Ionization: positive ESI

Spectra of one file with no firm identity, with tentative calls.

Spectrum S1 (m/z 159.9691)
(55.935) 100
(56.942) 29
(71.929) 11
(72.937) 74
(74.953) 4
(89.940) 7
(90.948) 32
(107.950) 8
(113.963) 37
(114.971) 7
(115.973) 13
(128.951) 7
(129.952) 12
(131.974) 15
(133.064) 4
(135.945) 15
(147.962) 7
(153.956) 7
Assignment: Reads as inorganic or metal-containing ion.

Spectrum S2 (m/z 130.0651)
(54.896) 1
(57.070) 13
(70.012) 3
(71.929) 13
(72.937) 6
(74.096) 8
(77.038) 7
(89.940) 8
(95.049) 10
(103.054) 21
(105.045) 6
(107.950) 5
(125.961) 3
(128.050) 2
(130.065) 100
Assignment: The ion is C9H8N+.

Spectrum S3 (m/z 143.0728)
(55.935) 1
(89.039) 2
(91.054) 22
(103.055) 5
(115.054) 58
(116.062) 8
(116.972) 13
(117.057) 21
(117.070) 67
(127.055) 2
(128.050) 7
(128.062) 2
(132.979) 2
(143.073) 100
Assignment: Neutral losses: HCN to 116.062. Small ions: 128.050 C9H6N+, 115.054 C9H7+, 103.055 C8H7+.

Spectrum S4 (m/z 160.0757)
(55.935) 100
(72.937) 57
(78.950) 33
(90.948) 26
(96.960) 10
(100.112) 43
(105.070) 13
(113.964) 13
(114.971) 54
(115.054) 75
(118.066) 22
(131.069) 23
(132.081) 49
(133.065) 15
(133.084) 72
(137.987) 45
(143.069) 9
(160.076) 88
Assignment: Ion formula probably C10H10NO+. Much of the strong signal is not assigned to this ion.

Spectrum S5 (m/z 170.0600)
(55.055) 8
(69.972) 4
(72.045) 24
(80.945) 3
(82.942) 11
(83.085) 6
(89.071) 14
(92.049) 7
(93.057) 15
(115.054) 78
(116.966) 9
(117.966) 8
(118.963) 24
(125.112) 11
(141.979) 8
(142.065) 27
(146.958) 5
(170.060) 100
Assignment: The ion is C11H8NO+.

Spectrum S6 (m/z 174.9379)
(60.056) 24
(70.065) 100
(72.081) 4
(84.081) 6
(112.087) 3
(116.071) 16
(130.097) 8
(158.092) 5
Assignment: Unassigned.

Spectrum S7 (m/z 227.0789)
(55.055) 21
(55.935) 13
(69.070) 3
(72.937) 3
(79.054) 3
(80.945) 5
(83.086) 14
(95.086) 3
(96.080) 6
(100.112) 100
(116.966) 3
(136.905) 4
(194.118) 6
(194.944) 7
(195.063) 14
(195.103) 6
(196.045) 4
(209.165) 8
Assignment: Ion formula probably C11H12N2NaO2+. This spectrum alone may not be enough to confirm it. Much of the strong signal is not assigned to this ion.

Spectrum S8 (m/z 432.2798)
(60.043) 4
(89.060) 100 C4H9O2+
(114.130) 4
(133.086) 29 C6H13O3+
(180.043) 4
(193.929) 4
(194.117) 16 C11H16NO2+
(195.069) 4
(195.104) 8
(195.138) 5 C12H19O2+
(196.044) 14 C5H10NO7+
(274.897) 4
(316.700) 3
(365.848) 3
(411.374) 4
Assignment: Ion formula probably C18H42NO10+.

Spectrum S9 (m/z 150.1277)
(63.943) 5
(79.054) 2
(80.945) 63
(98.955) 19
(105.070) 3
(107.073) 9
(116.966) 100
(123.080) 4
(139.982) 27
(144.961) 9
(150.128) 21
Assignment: Ion formula probably C10H16N+. Much of the strong signal is not assigned to this ion.

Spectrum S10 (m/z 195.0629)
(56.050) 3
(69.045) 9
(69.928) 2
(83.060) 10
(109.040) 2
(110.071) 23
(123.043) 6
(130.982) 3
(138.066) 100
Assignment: Small ions: 138.066 C6H8N3O+, 83.060 C4H7N2+, 69.045 C3H5N2+.

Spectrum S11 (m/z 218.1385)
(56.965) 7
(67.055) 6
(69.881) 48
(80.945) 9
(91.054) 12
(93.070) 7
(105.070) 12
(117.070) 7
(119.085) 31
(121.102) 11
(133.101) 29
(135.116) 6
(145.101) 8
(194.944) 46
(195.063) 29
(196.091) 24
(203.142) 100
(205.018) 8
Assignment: Ion formula probably C10H20NO4+. Much of the strong signal is not assigned to this ion.

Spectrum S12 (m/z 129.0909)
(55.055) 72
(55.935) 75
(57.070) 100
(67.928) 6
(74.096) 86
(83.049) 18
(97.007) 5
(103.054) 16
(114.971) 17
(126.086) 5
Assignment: Ion C7H13O2+, likely [M+H]+ of C7H12O2; structure open.

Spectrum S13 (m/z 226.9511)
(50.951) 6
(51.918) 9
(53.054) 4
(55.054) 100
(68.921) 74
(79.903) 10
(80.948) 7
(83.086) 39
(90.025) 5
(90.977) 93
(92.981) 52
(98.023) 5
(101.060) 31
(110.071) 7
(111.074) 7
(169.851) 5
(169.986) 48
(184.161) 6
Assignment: No confident match or formula.

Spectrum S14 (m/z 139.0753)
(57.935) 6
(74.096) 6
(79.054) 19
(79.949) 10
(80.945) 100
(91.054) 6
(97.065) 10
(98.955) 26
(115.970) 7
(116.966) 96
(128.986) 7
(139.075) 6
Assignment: Ion C8H11O2+, likely [M+H]+ of C8H10O2; structure open. Much of the strong signal is not assigned to this ion.

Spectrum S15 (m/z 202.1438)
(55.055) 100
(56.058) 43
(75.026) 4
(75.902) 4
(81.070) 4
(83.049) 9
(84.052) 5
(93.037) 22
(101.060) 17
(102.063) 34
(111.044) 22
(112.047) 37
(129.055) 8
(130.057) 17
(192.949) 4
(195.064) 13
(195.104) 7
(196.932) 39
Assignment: Ion formula probably C10H20NO3+. Much of the strong signal is not assigned to this ion.

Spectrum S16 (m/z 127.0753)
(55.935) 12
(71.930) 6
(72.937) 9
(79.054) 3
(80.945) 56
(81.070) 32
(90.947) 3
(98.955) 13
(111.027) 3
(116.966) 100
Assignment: Ion C7H11O2+, likely [M+H]+ of C7H10O2; structure open. Much of the strong signal is not assigned to this ion.

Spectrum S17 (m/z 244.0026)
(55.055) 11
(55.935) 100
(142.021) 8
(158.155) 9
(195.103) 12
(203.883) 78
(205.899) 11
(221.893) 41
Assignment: Reads as inorganic or metal-containing ion.

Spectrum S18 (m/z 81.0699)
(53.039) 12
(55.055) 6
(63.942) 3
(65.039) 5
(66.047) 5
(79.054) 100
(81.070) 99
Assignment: The ion is C6H9+.

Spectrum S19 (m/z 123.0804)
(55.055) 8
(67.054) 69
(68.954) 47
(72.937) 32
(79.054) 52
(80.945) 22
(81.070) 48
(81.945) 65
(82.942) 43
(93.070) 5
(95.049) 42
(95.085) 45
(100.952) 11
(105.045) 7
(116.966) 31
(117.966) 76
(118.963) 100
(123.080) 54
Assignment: Ion formula probably C8H11O+. Much of the strong signal is not assigned to this ion.

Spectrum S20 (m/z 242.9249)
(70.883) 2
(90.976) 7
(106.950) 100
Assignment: Reads as inorganic or metal-containing ion.

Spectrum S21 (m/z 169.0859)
(67.054) 11 C5H7+
(71.049) 26 C4H7O+ loss of C5H6O2
(79.054) 16 C6H7+ loss of C3H6O3
(80.945) 50
(81.070) 45 C6H9+ loss of C3H4O3
(83.049) 14 C5H7O+ loss of C4H6O2
(85.065) 19 C5H9O+ loss of C4H4O2
(95.049) 10 C6H7O+ loss of C3H6O2
(95.086) 12 C7H11+ loss of C2H2O3
(99.044) 30 C5H7O2+ loss of C4H6O
(109.065) 36 C7H9O+ loss of C2H4O2
(116.966) 89
(123.080) 24 C8H11O+ loss of CH2O2
(127.075) 100 C7H11O2+ loss of C2H2O
(141.091) 21 C8H13O2+ loss of CO
(144.961) 18
(151.076) 23 C9H11O2+ loss of H2O
(169.086) 46 C9H13O3+ (precursor)
Assignment: Ion C9H13O3+, likely [M+H]+ of C9H12O3; structure open.
Candidates for C9H12O3 [M+H]+, with the chance of each: 3-methyl-4,7-dioxooct-2-enal, CC(=O)CCC(=O)C(C)=CC=O (0.06); 3-acetyl-4-methylhex-3-ene-2,5-dione, CC(=O)C(C)=C(C(C)=O)C(C)=O (0.05); 4-acetylhept-3-ene-2,6-dione, CC(=O)C=C(CC(C)=O)C(C)=O (0.04); CC(=O)C1=C(C)OC2OCCC12 (0.04); none of these (0.81)

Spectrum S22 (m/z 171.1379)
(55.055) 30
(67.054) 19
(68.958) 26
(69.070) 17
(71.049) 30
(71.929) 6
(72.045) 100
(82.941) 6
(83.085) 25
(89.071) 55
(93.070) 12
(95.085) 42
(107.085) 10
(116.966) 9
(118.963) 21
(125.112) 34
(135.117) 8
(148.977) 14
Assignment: Ion formula probably C10H19O2+. This spectrum alone may not be enough to confirm it. Much of the strong signal is not assigned to this ion.

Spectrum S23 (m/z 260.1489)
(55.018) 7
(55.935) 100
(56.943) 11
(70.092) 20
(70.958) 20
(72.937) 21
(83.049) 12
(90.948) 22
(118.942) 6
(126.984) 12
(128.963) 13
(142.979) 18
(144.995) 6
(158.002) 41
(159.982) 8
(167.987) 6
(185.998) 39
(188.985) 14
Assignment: Small ions: 83.049 C5H7O+, 55.018 C3H3O+.

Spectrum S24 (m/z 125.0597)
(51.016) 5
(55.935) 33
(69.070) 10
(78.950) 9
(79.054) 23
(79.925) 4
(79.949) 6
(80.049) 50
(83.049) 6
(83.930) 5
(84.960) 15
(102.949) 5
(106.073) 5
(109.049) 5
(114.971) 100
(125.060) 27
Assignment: Ion formula probably C7H9O2+. This spectrum alone may not be enough to confirm it. Much of the strong signal is not assigned to this ion.

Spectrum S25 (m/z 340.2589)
(55.055) 3
(69.070) 42 C5H9+
(73.065) 2
(79.054) 21 C6H7+
(96.081) 75 C6H10N+
(97.065) 5 C6H9O+
(113.107) 29 C6H13N2+
(114.091) 100 C6H12NO+
(209.165) 59 C12H21N2O+
(226.191) 7 C12H24N3O+
(227.175) 25 C12H23N2O2+
(228.159) 2
(322.248) 68 C18H32N3O2+ loss of H2O
(340.259) 40 C18H34N3O3+ (precursor)
Assignment: [M+H]+ of C18H33N3O3, probably O=C1CCCCCNC(=O)CCCCCNC(=O)CCCCCN1. Likely class: Lactams.
Candidates for C18H33N3O3 [M+H]+, with the chance of each: O=C1CCCCCNC(=O)CCCCCNC(=O)CCCCCN1 (0.75); none of these (0.25)
